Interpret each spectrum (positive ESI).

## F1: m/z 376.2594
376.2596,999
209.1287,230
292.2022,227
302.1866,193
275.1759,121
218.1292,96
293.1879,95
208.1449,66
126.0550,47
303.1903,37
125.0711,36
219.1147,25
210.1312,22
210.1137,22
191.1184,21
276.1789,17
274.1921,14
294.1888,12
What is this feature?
Likely CC(C)(C)C(=O)Nc1cc(NC(=O)C(C)(C)C)cc(NC(=O)C(C)(C)C)c1 (C21H33N3O3, [M+H]+). Class: Benzene and substituted derivatives. RT = 10.4 min.
Peak formulas, by exact mass: 376.2596 = C21H34N3O3+ precursor; 302.1866 = C17H24N3O2+; 293.1879 = C19H23N3+•; 292.2022 = C16H26N3O2+; 275.1759 = C16H23N2O2+; 274.1921 = C16H24N3O+; 218.1292 = C12H16N3O+; 209.1287 = C11H17N2O2+; 208.1449 = C11H18N3O+; 191.1184 = C11H15N2O+; 126.0550 = C6H8NO2+; 125.0711 = C6H9N2O+
Possible structures for C21H33N3O3 [M+H]+ (probability): CC(C)(C)C(=O)Nc1cc(NC(=O)C(C)(C)C)cc(NC(=O)C(C)(C)C)c1, p=0.71; none of these, p=0.29

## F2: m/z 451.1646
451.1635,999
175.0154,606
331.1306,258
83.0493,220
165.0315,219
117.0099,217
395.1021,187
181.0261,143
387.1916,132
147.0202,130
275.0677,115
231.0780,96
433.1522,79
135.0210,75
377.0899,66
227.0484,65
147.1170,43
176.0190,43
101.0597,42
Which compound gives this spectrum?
Ion formula probably C19H33O8P2+. RT = 9.6 min.
Peak formulas, by exact mass: 451.1635 = C19H33O8P2+ precursor; 433.1522 = C19H31O7P2+; 395.1021 = C15H25O8P2+; 377.0899 = C15H23O7P2+; 231.0780 = C10H16O4P+; 181.0261 = C5H10O5P+; 175.0154 = C6H8O4P+; 165.0315 = C5H10O4P+; 147.1170 = C11H15+; 147.0202 = C5H8O3P+; 135.0210 = C4H8O3P+; 101.0597 = C5H9O2+; 83.0493 = C5H7O+

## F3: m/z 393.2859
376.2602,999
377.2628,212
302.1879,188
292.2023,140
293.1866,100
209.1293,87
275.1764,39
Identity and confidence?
[M+NH4]+ of C21H33N3O3; best candidate, uncertain: CC(C)(C)C(=O)Nc1cc(NC(=O)C(C)(C)C)cc(NC(=O)C(C)(C)C)c1. Class: Benzene and substituted derivatives. RT = 10.4 min.
Peak formulas, by exact mass: 376.2602 = C21H34N3O3+; 302.1879 = C19H26O3+•; 293.1866 = C16H25N2O3+; 292.2023 = C16H26N3O2+; 209.1293 = C11H17N2O2+
Possible structures for C21H33N3O3 [M+NH4]+ (probability): CC(C)(C)C(=O)Nc1cc(NC(=O)C(C)(C)C)cc(NC(=O)C(C)(C)C)c1, p=0.67; N-[3,5-bis(2-methylbutanoylamino)phenyl]-2-methylbutanamide, CCC(C)C(=O)Nc1cc(NC(=O)C(C)CC)cc(NC(=O)C(C)CC)c1, p=0.05; none of these, p=0.28

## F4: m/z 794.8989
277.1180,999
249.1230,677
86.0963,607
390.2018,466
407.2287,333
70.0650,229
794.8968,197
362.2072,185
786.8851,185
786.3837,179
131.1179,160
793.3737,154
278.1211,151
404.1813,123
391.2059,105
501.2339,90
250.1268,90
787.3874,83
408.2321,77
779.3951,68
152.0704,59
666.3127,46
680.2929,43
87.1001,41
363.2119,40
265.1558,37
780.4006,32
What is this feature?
By mass alone: 131.1179 C6H15N2O+, 86.0963 C5H12N+, 70.0650 C4H8N+. Commonly read as 86.0963 (leucine or isoleucine immonium), 70.0650 (proline immonium), though other structures fit. No confident formula. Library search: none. RT = 9.5 min

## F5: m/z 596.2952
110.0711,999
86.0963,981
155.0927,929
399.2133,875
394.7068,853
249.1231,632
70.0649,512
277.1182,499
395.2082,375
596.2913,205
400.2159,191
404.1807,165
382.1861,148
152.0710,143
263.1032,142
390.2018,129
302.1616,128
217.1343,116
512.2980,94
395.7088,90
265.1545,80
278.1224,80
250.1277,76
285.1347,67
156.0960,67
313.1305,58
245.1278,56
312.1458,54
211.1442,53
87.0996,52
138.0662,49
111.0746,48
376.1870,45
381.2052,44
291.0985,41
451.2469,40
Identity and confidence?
By mass alone: 155.0927 C6H11N4O+, 152.0710 C8H10NO2+, 110.0711 C5H8N3+, 86.0963 C5H12N+, 70.0649 C4H8N+. Commonly read as 110.0711 (histidine immonium), 86.0963 (leucine or isoleucine immonium), 70.0649 (proline immonium), though other structures fit. No confident formula. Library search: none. RT = 8.0 min

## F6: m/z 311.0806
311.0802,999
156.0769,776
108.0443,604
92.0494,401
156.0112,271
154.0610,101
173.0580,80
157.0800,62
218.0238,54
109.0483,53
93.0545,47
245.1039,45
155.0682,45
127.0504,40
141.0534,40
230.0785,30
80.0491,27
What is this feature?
Likely Sulfadimethoxine, COc1cc(NS(=O)(=O)c2ccc(N)cc2)nc(OC)n1 (C12H14N4O4S, [M+H]+). Class: Benzene and substituted derivatives. RT = 7.0 min.
Peak formulas, by exact mass: 311.0802 = C12H15N4O4S+ precursor; 245.1039 = C12H13N4O2+; 218.0238 = C6H8N3O4S+; 173.0580 = C9H7N3O+•; 156.0769 = C6H10N3O2+; 156.0112 = C6H6NO2S+; 154.0610 = C6H8N3O2+; 127.0504 = C5H7N2O2+; 108.0443 = C6H6NO+; 92.0494 = C6H6N+
Possible structures for C12H14N4O4S [M+H]+ (probability): Sulfadimethoxine, COc1cc(NS(=O)(=O)c2ccc(N)cc2)nc(OC)n1, p=0.79; sulphamoprine, COc1cc(OC)nc(NS(=O)(=O)c2ccc(N)cc2)n1, p=0.09; Sulfadoxine, COc1ncnc(NS(=O)(=O)c2ccc(N)cc2)c1OC, p=0.05; none of these, p=0.07

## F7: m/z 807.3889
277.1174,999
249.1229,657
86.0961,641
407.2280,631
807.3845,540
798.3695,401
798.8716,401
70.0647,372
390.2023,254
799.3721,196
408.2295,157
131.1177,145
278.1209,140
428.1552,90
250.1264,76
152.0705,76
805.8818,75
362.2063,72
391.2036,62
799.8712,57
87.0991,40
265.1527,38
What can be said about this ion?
By mass alone: 86.0961 C5H12N+, 70.0647 C4H8N+. Commonly read as 86.0961 (leucine or isoleucine immonium), 70.0647 (proline immonium), though other structures fit. No confident formula. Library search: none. RT = 8.7 min

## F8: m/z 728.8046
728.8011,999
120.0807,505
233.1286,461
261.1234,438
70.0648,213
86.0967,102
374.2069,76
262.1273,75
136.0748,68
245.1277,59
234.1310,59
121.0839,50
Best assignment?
By mass alone: 120.0807 C8H10N+, 86.0967 C5H12N+, 70.0648 C4H8N+. Commonly read as 120.0807 (phenylalanine immonium), 86.0967 (leucine or isoleucine immonium), 70.0648 (proline immonium), though other structures fit. No confident formula. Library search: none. RT = 7.8 min

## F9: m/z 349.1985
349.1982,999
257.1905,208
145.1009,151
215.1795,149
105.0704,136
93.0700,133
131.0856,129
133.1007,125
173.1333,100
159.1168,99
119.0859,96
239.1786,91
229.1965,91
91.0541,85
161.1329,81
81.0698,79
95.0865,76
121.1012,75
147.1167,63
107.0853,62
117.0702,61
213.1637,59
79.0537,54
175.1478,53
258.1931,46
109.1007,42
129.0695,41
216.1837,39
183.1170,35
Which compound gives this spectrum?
Ion formula probably C18H30NaO5+. The call may need more than this one scan. RT = 11.5 min.
Peak formulas, by exact mass: 349.1982 = C18H30NaO5+ precursor; 257.1905 = C18H25O+; 215.1795 = C16H23+; 213.1637 = C16H21+; 183.1170 = C14H15+; 175.1478 = C13H19+; 173.1333 = C13H17+; 161.1329 = C12H17+; 159.1168 = C12H15+; 147.1167 = C11H15+; 145.1009 = C11H13+; 133.1007 = C10H13+; 131.0856 = C10H11+; 129.0695 = C10H9+; 121.1012 = C9H13+; 119.0859 = C9H11+; 117.0702 = C9H9+; 109.1007 = C8H13+; 107.0853 = C8H11+; 105.0704 = C8H9+; 95.0865 = C7H11+; 93.0700 = C7H9+; 91.0541 = C7H7+; 81.0698 = C6H9+; 79.0537 = C6H7+

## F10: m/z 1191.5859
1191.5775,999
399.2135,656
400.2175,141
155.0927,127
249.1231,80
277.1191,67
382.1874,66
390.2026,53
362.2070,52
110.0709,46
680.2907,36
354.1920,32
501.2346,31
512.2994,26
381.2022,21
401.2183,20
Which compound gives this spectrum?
Ion formula probably C60H79N12O14+. RT = 8.0 min.
Peak formulas, by exact mass: 1191.5775 = C60H79N12O14+ precursor; 249.1231 = C13H17N2O3+; 155.0927 = C6H11N4O+; 110.0709 = C5H8N3+

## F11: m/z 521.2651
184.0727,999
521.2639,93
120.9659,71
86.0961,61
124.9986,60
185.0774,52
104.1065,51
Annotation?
By mass alone: 104.1065 C5H14NO+, 86.0961 C5H12N+. Candidate ion formulas, none certain: C30H37N2O6+ 0.27. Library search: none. RT = 12.2 min

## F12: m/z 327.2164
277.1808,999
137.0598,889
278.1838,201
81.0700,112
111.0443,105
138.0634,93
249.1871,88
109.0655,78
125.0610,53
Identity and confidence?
Ion formula probably C18H31O5+. RT = 11.7 min.
Peak formulas, by exact mass: 277.1808 = C17H25O3+; 137.0598 = C8H9O2+; 111.0443 = C6H7O2+; 109.0655 = C7H9O+; 81.0700 = C6H9+
Possible structures for C18H30O5 [M+H]+ (probability): 11-(2-methoxy-3,4-dimethyl-5-oxofuran-2-yl)undecanoic acid, COC1(CCCCCCCCCCC(=O)O)OC(=O)C(C)=C1C, p=0.23; COC(=O)CCCCCCCCCCC1(O)OC(=O)C(C)=C1C, p=0.06; none of these, p=0.71

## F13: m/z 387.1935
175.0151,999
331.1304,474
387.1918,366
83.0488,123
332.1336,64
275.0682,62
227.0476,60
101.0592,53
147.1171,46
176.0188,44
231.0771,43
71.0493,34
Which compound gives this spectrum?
Mass differences fit C4H8 to 331.1304. Candidate ion formulas, none certain: C19H32O6P+ 0.38. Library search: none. RT = 11.0 min

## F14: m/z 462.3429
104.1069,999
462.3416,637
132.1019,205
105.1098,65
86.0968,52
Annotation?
Tentatively LDGCC 14:0, CCCCCCCCCCCCCC(=O)OCC(O)COC(OCC[N+](C)(C)C)C(=O)[O-] or a related isomer (C24H47NO7, [M+H]+). RT = 12.4 min.
Peak formulas, by exact mass: 462.3416 = C24H48NO7+ precursor; 132.1019 = C6H14NO2+; 104.1069 = C5H14NO+; 86.0968 = C5H12N+
Possible structures for C24H47NO7 [M+H]+ (probability): LDGCC 14:0, CCCCCCCCCCCCCC(=O)OCC(O)COC(OCC[N+](C)(C)C)C(=O)[O-], p=0.63; none of these, p=0.37

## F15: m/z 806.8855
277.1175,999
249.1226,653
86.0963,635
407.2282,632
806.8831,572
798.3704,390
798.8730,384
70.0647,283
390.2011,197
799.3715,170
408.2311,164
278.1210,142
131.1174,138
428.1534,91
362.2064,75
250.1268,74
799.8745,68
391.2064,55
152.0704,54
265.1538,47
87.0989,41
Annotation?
By mass alone: 86.0963 C5H12N+, 70.0647 C4H8N+. Commonly read as 86.0963 (leucine or isoleucine immonium), 70.0647 (proline immonium), though other structures fit. No confident formula. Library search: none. RT = 8.8 min

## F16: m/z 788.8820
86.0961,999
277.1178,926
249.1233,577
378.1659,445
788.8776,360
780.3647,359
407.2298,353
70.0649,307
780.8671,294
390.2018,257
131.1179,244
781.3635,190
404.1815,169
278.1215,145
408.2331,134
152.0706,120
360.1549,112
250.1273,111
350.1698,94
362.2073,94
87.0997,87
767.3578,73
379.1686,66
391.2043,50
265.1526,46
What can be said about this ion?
By mass alone: 152.0706 C8H10NO2+, 86.0961 C5H12N+, 70.0649 C4H8N+. Commonly read as 86.0961 (leucine or isoleucine immonium), 70.0649 (proline immonium), though other structures fit. No confident formula. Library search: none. RT = 8.5 min

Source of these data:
Organism or sample type: Orbicella faveolata
Acquired on: impact II
Preparation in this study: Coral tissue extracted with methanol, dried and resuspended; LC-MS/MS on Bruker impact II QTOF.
Health: healthy (SCTLD absent)
Setting: ECA
Material: coral tissue extract
Time: Winter
Treatment: epoxy
Title: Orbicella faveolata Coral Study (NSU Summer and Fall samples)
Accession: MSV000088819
